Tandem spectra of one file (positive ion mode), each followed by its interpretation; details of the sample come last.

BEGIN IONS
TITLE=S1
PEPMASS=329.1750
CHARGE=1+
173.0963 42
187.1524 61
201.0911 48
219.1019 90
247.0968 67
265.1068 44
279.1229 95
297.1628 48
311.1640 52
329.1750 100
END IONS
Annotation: The ion is C20H25O4+. Confidence 1.00. Retention time: 7.0 min.
Fragment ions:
- 329.1750: precursor
- 311.1640: C20H23O3+ (H2O lost)
- 247.0968: C14H15O4+ (C6H10 lost)
- 219.1019: C13H15O3+
- 201.0911: C13H13O2+
- 173.0963: C12H13O+

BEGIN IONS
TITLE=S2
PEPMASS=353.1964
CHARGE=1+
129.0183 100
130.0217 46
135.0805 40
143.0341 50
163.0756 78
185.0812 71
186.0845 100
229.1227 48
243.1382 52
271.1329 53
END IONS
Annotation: Best ion formula, uncertain: C19H29O6+. Confidence 0.84. Retention time: 7.0 min.
Fragment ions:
- 271.1329: C17H19O3+ (C2H10O3 lost)
- 243.1382: C16H19O2+
- 185.0812: C9H13O4+
- 163.0756: C10H11O2+
- 143.0341: C6H7O4+
- 135.0805: C9H11O+
- 129.0183: C5H5O4+

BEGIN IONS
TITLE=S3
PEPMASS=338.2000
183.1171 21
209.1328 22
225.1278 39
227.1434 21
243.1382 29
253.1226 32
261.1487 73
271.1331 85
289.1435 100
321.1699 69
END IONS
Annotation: Reads as calcium adduct ion (CaC17H32NO3+). Confidence 0.54. Retention time: 7.0 min.

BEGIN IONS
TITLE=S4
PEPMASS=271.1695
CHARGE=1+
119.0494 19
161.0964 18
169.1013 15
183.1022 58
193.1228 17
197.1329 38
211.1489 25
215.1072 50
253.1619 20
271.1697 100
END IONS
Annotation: The ion is C18H23O2+. Confidence 0.99. Retention time: 7.3 min.
Fragment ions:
- 271.1697: precursor
- 215.1072: C14H15O2+ (C4H8 lost)
- 211.1489: C16H19+ (C2H4O2 lost)
- 197.1329: C15H17+ (C3H6O2 lost)
- 193.1228: C12H17O2+ (C6H6 lost)
- 169.1013: C13H13+
- 161.0964: C11H13O+
- 119.0494: C8H7O+

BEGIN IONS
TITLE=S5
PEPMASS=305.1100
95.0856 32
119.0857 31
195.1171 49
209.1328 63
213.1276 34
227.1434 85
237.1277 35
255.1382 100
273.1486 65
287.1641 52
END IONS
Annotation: By mass alone: 119.0857 C9H11+, 95.0856 C7H11+. Retention time: 7.5 min.

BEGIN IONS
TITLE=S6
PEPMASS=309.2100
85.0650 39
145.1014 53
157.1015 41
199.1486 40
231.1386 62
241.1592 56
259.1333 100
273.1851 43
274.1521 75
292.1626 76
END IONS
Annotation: By mass alone: 85.0650 C5H9O+. Retention time: 7.6 min.

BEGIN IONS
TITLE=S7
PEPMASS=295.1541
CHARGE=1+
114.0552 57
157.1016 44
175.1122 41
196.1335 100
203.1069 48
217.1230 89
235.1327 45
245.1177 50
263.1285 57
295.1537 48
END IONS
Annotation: The ion is C16H23O5+. Confidence 1.00. Retention time: 7.6 min.
Fragment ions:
- 295.1537: precursor
- 263.1285: C15H19O4+ (CH4O lost)
- 245.1177: C15H17O3+ (CH6O2 lost)
- 235.1327: C14H19O3+ (C2H4O2 lost)
- 217.1230: C14H17O2+ (C2H6O3 lost)
- 203.1069: C13H15O2+ (C3H8O3 lost)
- 175.1122: C12H15O+
- 157.1016: C12H13+

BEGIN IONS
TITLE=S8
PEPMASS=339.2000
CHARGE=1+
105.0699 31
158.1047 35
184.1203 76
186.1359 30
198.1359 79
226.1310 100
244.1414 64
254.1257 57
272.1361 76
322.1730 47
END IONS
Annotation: Losses from the precursor: NH3 to 322.1730. By mass alone: 105.0699 C8H9+. Retention time: 8.0 min.

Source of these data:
Source given for the study: environmental samples
Acquired on: Q Exactive
Study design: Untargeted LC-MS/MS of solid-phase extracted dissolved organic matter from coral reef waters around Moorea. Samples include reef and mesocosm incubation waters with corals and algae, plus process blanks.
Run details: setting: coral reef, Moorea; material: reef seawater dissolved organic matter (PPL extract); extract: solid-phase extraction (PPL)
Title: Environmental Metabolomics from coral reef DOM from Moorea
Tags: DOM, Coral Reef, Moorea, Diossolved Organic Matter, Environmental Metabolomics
